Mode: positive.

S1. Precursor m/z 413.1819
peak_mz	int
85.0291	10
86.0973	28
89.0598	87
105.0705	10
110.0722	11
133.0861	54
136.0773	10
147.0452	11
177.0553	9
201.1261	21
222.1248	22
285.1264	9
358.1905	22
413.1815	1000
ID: Low-mass fragments fit 105.0705 C8H9+, 89.0598 C4H9O2+, 86.0973 C5H12N+, 85.0291 C4H5O2+. Often a marker: 89.0598 (polyethylene glycol unit); isomers are possible. Formula: undetermined. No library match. RT = 2.1 min

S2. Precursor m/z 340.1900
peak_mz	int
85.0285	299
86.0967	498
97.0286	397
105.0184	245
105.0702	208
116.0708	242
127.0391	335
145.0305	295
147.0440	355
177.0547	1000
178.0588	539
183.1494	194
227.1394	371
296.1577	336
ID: Low-mass fragments fit 116.0708 C5H10NO2+, 105.0702 C8H9+, 105.0184 C3H5O4+, 86.0967 C5H12N+, 85.0285 C4H5O2+. Often a marker: 86.0967 (leucine or isoleucine immonium); isomers are possible. Formula candidates: C13H30N3O5S+, score 0.08. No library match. RT = 2.1 min

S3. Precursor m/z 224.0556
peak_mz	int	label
110.0601	457	C6H8NO+
113.9638	178
123.0440	127	C7H7O2+
137.0473	218	C7H7NO2+•
138.0551	851	C7H8NO2+ (C3H2O3 lost)
141.9586	129
155.9745	120
166.0136	120	C7H4NO4+ (C3H6O lost)
166.0500	1000	C8H8NO3+ (C2H2O2 lost)
175.0392	146
179.0577	325	C9H9NO3+•
196.0606	476	C9H10NO4+ (CO lost)
207.0662	167
224.0557	652	C10H10NO5+ precursor
ID: Composition C10H10NO5+; not identified further. This scan alone may not settle the call. RT = 2.1 min.
Chance of each structure: 6,7-dimethoxy-4H-1,4-benzoxazine-2,3-dione, COc1cc2[nH]c(=O)c(=O)oc2cc1OC as [M+H]+ 7%; 2,4-Dihydroxy-7,8-dimethoxy-2H-1,4-benzoxazin-3(4H)-one, COc1ccc2c(c1OC)OC(O)C(=O)N2O as [M+H-H2O]+ 5%; none of these 88%

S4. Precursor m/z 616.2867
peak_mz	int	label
145.0287	49	C9H5O2+
147.0442	253	C9H7O2+
163.0392	1000	C9H7O3+
164.0426	104
203.1179	118	C12H15N2O+
204.1022	541	C12H14NO2+
205.1055	74
220.0971	134	C12H14NO3+
234.1127	73	C13H16NO3+
274.1910	107	C16H24N3O+
292.2015	105	C16H26N3O2+
454.2338	120	C25H32N3O5+
470.2499	139	C22H36N3O8+
616.2870	532	C31H42N3O10+ precursor
ID: C31H42N3O10+; most likely C31H41N3O10 as [M+H]+. No structure assigned. RT = 2.1 min

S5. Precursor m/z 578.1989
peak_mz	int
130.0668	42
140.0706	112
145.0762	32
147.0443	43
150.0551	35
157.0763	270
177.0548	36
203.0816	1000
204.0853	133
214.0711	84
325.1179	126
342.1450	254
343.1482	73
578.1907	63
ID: Low-mass fragments fit 157.0763 C10H9N2+. Formula candidates: C18H38N5O12P2+, score 0.09. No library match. RT = 2.1 min

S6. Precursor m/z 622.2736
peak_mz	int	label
162.0548	11
314.1837	11
460.2208	528	C25H31N3NaO4+
461.2241	178
462.2260	18
622.2740	1000	C31H41N3NaO9+ precursor
ID: C31H41N3NaO9+; most likely C31H41N3O9 as [M+Na]+. No structure assigned. RT = 2.1 min.
Chance of each structure for C31H41N3O9 [M+Na]+: O=C1CC(c2ccc(OC3OC(CO)C(O)C(O)C3O)cc2)NCCCCN(C(=O)C=Cc2ccc(O)cc2)CCCN1 (in silico) 9%; NCCCNCCCC(C(=O)C=Cc1ccc(O)cc1)N(C(=O)C=Cc1ccc(O)cc1)C1OC(CO)C(O)C(O)C1O 9%; O=C(C=Cc1ccc(O)cc1)NCCCCNCCCNC(=O)C=Cc1ccc(OC2OC(CO)C(O)C(O)C2O)cc1 (in silico) 3%; O=C(C=Cc1ccc(OC2OC(CO)C(O)C(O)C2O)cc1)NCCCCNCCCNC(=O)C=Cc1ccc(O)cc1 (in silico) 3%; none of these 76%

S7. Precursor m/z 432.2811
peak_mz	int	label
86.0966	39
87.0442	61	C4H7O2+
89.0598	1000	C4H9O2+ (piece *CCOCCO)
90.0631	52
131.0704	31
133.0860	757	C6H13O3+ (piece *CCOCCOCCO)
134.0895	54
177.1122	191	C8H17O4+ (piece *CCOCCOCCOCCO)
178.1156	28
221.1391	33
271.1517	42
371.2285	23
415.2540	183	C18H39O10+ (NH3 lost)
416.2596	41
ID: [M+NH4]+ of C18H38O10, probably Nonaethylene glycol, OCCOCCOCCOCCOCCOCCOCCOCCOCCO. Class: Organooxygen compounds. RT = 2.1 min.
Chance of each structure for C18H38O10 [M+NH4]+: Nonaethylene glycol, OCCOCCOCCOCCOCCOCCOCCOCCOCCO 87%; none of these 13%

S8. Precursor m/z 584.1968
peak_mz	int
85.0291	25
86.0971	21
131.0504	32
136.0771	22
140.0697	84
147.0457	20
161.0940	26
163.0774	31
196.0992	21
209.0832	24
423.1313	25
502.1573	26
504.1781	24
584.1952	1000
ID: Low-mass fragments fit 86.0971 C5H12N+, 85.0291 C4H5O2+. Often a marker: 86.0971 (leucine or isoleucine immonium); isomers are possible. Formula: undetermined. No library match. RT = 2.1 min

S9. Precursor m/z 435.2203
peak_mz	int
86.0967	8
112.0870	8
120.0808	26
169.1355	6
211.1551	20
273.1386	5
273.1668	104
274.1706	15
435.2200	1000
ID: Mass differences fit C6H10O5 to 273.1668. Low-mass fragments fit 120.0808 C8H10N+, 86.0967 C5H12N+. Often a marker: 120.0808 (phenylalanine immonium); isomers are possible. Formula: undetermined. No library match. RT = 2.1 min

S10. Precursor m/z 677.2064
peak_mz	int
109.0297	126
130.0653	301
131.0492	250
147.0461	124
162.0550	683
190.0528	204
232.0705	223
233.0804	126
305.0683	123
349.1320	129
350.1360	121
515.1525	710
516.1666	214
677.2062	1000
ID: Composition C30H38NaO16+; not identified further. This ion alone may not settle the call. RT = 2.1 min

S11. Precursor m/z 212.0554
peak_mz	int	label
95.0367	28
95.0492	191	C6H7O+
110.0601	323	C6H8NO+
111.0633	26
122.0601	128	C7H8NO+ (C2H2O4 lost)
123.0441	124	C7H7O2+ (C2H3NO3 lost)
138.0550	143	C7H8NO2+ (C2H2O3 lost)
149.0474	45
151.0266	66
166.0500	1000	C8H8NO3+ (CH2O2 lost)
167.0534	115
167.0701	26
194.0449	707	C9H8NO4+ (H2O lost)
195.0484	90
ID: [M+H]+ of C9H9NO5, probably DIMBOA, COc1ccc2c(c1)OC(O)C(=O)N2O. Class: Benzoxazines. RT = 2.1 min.
Chance of each structure for C9H9NO5 [M+H]+: DIMBOA, COc1ccc2c(c1)OC(O)C(=O)N2O 79%; none of these 21%

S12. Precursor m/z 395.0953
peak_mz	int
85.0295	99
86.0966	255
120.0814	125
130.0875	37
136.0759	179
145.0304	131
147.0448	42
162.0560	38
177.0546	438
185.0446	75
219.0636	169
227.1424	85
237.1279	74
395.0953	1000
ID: Mass differences fit C6H8O6 to 219.0636. Low-mass fragments fit 120.0814 C8H10N+, 86.0966 C5H12N+. Often a marker: 120.0814 (phenylalanine immonium), 86.0966 (leucine or isoleucine immonium); isomers are possible. Formula: undetermined. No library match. RT = 2.1 min

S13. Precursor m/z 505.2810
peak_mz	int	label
84.0809	145	C5H10N+
119.0492	110	C8H7O+
153.1024	165	C8H13N2O+
166.0499	99	C8H8NO3+
184.1445	106	C9H18N3O+
194.0448	102	C9H8NO4+
265.0857	674	C17H13O3+
266.0889	137
419.1970	179	C25H27N2O4+ (C4H10N2 lost)
448.2231	133	C26H30N3O4+ (C3H7N lost)
450.2383	102	C26H32N3O4+ (C3H5N lost)
462.2386	425	C27H32N3O4+ (C2H5N lost)
463.2414	161
505.2814	1000	C29H37N4O4+ precursor
ID: Best ion formula, uncertain: C29H37N4O4+. RT = 2.1 min

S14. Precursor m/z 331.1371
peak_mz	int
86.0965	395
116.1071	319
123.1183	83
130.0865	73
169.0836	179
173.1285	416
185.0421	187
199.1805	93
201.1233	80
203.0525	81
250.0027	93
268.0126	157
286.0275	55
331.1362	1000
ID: Mass differences fit C6H10O5 to 169.0836. Low-mass fragments fit 86.0965 C5H12N+. Often a marker: 86.0965 (leucine or isoleucine immonium); isomers are possible. Formula: undetermined. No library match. RT = 2.2 min

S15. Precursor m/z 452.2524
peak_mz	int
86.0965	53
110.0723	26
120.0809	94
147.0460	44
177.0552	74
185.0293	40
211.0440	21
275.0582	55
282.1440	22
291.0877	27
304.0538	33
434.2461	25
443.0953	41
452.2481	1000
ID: Low-mass fragments fit 120.0809 C8H10N+, 86.0965 C5H12N+. Often a marker: 120.0809 (phenylalanine immonium), 86.0965 (leucine or isoleucine immonium); isomers are possible. Formula: undetermined. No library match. RT = 2.2 min

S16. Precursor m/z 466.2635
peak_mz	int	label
84.0817	22	C5H10N+
86.0974	53	C5H12N+
120.0806	104	C8H10N+
136.0775	27
140.0685	47	C5H11NNaO2+
173.1309	60
177.0570	47	C13H7N+•
181.1245	25
201.1262	29
236.1409	25
267.1333	39
349.2265	22
448.2533	36	C20H35N5NaO5+ (H2O lost)
466.2630	1000	C20H37N5NaO6+ precursor
ID: C20H37N5NaO6+; most likely C20H37N5O6 as [M+Na]+. No structure assigned. This ion alone may not settle the call. RT = 2.2 min

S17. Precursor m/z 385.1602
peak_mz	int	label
86.0966	225	C5H12N+
102.0913	71	C5H12NO+
104.9923	148
118.0651	78	C8H8N+
130.0667	75
143.1183	99	C7H15N2O+
147.0441	79	C9H7O2+
160.0758	258	C10H10NO+
175.0416	79
188.0705	297	C11H10NO2+
206.0813	1000	C11H12NO3+
207.0680	192	C14H9NO+•
207.0875	137
261.0732	96	C9H13N2O7+
ID: C17H25N2O8+; most likely C17H21NO8 as [M+NH4]+. No structure assigned. RT = 2.2 min

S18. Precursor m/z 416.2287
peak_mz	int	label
81.0701	109	C6H9+
84.0809	115	C5H10N+
86.0965	292	C5H12N+
102.0913	94	C5H12NO+
110.0714	105
115.0391	102	C5H7O3+
123.1168	421	C9H15+
145.0496	178	C6H9O4+
159.0653	243	C7H11O4+
202.1074	869	C9H16NO4+
203.1107	107
216.1232	1000	C10H18NO4+
217.1266	107
416.2288	645	C20H34NO8+ precursor
ID: C20H34NO8+; most likely C20H33NO8 as [M+H]+. No structure assigned. This scan alone may not settle the call. RT = 2.2 min

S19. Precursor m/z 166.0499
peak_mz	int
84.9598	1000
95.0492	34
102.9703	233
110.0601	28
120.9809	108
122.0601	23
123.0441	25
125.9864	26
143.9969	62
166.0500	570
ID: Composition C8H8NO3+; not identified further. Possibly formed in the source. Some main peaks are unassigned, so the spectrum may be mixed. RT = 2.2 min

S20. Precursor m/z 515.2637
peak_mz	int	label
85.0294	20	C4H5O2+
86.0966	21	C5H12N+
109.0297	18
127.0403	15
162.0550	161	C9H8NO2+
163.0606	20
177.0565	11
190.0499	49	C10H8NO3+
208.0604	34	C10H10NO4+
219.0212	14
269.0369	13
385.0237	15
473.2505	32	C26H34N4NaO3+ (C2H2O lost)
515.2627	1000	C28H36N4NaO4+ precursor
ID: C28H36N4NaO4+; most likely C28H36N4O4 as [M+Na]+. No structure assigned. This ion alone may not settle the call. RT = 2.2 min

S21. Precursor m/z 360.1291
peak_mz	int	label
81.0337	141	C5H5O+
85.0285	799	C4H5O2+
87.0078	164	C3H3O3+
97.0285	533	C5H5O2+
99.0441	185	C5H7O2+
105.0183	419	C3H5O4+
108.0444	101
109.0285	307	C6H5O2+
126.0550	56
127.0390	1000	C6H7O3+
128.0423	73
145.0495	567	C6H9O4+
159.0289	340	C6H7O5+
231.0499	171	C9H11O7+
ID: Likely O=C(O)CC(=O)OCC1OC(Oc2ccccc2)C(O)C(O)C1O or a close isomer (C15H18O9, [M+NH4]+). RT = 2.2 min.
Chance of each structure for C15H18O9 [M+NH4]+: O=C(O)CC(=O)OCC1OC(Oc2ccccc2)C(O)C(O)C1O 72%; none of these 28%

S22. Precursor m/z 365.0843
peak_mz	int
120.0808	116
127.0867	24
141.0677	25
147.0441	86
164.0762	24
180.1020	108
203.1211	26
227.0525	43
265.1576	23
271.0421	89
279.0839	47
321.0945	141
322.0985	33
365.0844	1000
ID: Mass differences fit CO2 to 321.0945, C3H2O3 to 279.0839. Low-mass fragments fit 120.0808 C8H10N+. Often a marker: 120.0808 (phenylalanine immonium); isomers are possible. Formula: undetermined. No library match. RT = 2.2 min

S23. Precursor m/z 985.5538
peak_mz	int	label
98.0965	48	C6H12N+
119.0493	25
155.1179	80	C8H15N2O+
214.1913	32
229.2024	53	C11H25N4O+
251.0700	51	C16H11O3+
265.0857	138
266.0892	23
450.2387	31
464.2539	53
476.2540	24
493.2809	1000
494.2839	336
495.2871	34
ID: Best ion formula, uncertain: C56H73N8O8+. RT = 2.2 min

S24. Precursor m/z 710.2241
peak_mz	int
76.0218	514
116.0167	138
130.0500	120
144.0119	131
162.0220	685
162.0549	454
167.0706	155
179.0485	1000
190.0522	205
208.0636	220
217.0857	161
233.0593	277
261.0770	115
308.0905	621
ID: Low-mass fragments fit 130.0500 C5H8NO3+. Formula candidates: C34H41NNaO12S+, score 0.10. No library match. RT = 2.2 min

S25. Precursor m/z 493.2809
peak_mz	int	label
98.0965	100	C6H12N+
100.0757	65	C5H10NO+
112.1121	64	C7H14N+
119.0492	101	C8H7O+
120.0573	77	C8H8O+•
155.1179	224	C8H15N2O+
214.1915	61	C11H24N3O+
229.2024	127	C11H25N4O+
251.0700	148	C16H11O3+
265.0857	356	C17H13O3+
266.0890	81
450.2384	63	C26H32N3O4+ (C2H5N lost)
464.2542	85	C27H34N3O4+ (CH3N lost)
493.2809	1000	C28H37N4O4+ precursor
ID: [M+H]+ of C28H36N4O4; a weak lead is O=C1C2c3cc(ccc3OC2c2ccc(O)cc2)C2CC(O)=NCCCN1CCCCNCCCN2 or something close to it. RT = 2.2 min.
Chance of each structure for C28H36N4O4 [M+H]+: O=C1C2c3cc(ccc3OC2c2ccc(O)cc2)C2CC(O)=NCCCN1CCCCNCCCN2 35%; O=C1CC2NCCCNCCCCN(CCCN1)C(=O)C=Cc1ccc(O)c(c1)Oc1ccc2cc1 12%; O=C1CC2NCCCNCCCCN(CCCN1)C(=O)C1c3c(cccc32)OC1c1ccc(O)cc1 11%; O=C1CC2NCCCCNCCCN(CCCN1)C(=O)C1c3cc2ccc3OC1c1ccc(O)cc1 6%; none of these 36%

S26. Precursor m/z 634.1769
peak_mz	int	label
81.0338	59	C5H5O+
109.0285	102	C6H5O2+
121.0284	1000	C7H5O2+
122.0317	77
127.0392	55	C6H7O3+
139.0390	119	C7H7O3+
140.0682	60
162.0549	761	C9H8NO2+
163.0585	92
190.0498	286	C10H8NO3+
208.0606	202	C10H10NO4+
265.0706	138	C13H13O6+
283.0805	56	C13H15O7+
334.0919	91	C16H16NO7+
ID: Best ion formula, uncertain: C29H32NO15+. This scan alone may not settle the call. RT = 2.2 min

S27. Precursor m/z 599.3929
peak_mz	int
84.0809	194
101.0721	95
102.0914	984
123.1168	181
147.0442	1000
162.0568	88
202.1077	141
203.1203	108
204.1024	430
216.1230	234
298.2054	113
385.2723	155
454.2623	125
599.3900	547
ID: Low-mass fragments fit 123.1168 C9H15+, 84.0809 C5H10N+. Often a marker: 84.0809 (lysine or pipecolate immonium); isomers are possible. Formula: undetermined. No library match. RT = 2.2 min

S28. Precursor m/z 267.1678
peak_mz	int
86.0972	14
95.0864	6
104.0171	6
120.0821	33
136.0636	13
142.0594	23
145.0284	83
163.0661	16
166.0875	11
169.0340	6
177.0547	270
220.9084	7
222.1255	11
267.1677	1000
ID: Composition C12H24N2NaO3+; not identified further. This ion alone may not settle the call. RT = 2.2 min

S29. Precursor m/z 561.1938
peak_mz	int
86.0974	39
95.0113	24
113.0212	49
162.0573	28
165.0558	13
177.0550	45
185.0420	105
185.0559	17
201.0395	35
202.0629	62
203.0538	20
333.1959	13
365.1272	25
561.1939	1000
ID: Low-mass fragments fit 86.0974 C5H12N+. Often a marker: 86.0974 (leucine or isoleucine immonium); isomers are possible. Formula: undetermined. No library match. RT = 2.2 min

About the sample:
Organism or sample type: Zea mays with Bacillus subtilis
Mass spectrometer: Q-Exactive
Study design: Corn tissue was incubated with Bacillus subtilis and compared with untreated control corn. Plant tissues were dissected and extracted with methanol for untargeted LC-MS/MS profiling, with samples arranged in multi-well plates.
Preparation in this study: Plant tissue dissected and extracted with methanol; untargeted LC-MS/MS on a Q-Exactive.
Material: corn plant tissue
Treatment: Bacillus subtilis inoculation
Extract: methanol
Title: Corn-Bacillus Interaction V
